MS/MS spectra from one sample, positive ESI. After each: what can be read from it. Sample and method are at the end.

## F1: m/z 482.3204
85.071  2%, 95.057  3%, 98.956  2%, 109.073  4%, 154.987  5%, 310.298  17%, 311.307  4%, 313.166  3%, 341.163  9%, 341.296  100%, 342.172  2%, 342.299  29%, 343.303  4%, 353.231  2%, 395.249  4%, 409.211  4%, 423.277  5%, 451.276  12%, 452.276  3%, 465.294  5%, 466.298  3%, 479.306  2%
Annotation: Formula candidates: C29H44N3OS+, score 0.08. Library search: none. Observed at 5.4 min.

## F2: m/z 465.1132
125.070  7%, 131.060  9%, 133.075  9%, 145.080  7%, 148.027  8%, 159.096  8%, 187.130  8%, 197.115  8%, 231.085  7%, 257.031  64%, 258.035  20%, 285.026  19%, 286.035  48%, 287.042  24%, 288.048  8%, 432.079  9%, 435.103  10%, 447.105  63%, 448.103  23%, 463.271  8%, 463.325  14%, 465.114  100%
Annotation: By mass alone: 131.060 C8H7N2+, 125.070 C6H9N2O+. No confident formula. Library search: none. Observed at 4.1 min.

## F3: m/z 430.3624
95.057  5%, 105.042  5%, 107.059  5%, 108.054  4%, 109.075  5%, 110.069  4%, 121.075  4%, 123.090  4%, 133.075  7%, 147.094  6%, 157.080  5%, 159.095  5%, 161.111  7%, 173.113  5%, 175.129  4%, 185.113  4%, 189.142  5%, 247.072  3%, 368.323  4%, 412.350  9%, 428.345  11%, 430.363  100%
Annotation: No confident formula. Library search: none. Observed at 4.3 min.

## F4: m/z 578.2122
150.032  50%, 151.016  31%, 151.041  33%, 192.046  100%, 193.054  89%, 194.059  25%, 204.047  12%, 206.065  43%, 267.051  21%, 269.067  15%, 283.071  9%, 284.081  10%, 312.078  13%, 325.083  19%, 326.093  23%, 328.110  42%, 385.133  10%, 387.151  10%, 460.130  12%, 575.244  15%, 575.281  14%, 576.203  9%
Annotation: No confident formula. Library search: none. Observed at 3.3 min.

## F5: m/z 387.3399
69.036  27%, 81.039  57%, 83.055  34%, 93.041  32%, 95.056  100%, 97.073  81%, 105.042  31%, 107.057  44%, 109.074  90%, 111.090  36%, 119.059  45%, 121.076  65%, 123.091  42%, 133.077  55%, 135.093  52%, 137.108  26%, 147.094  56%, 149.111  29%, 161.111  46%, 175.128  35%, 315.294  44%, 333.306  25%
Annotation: Neutral losses: 3 H2O to 333.306. By mass alone: 121.076 C7H9N2+. No confident formula. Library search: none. Observed at 5.8 min.

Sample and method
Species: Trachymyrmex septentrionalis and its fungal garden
Mass spectrometer: impact HD
Latitude and longitude as deposited: 34.59 N, 78.45 W
Extract: dichloromethane:methanol 2:1
Material: fungus garden
Project: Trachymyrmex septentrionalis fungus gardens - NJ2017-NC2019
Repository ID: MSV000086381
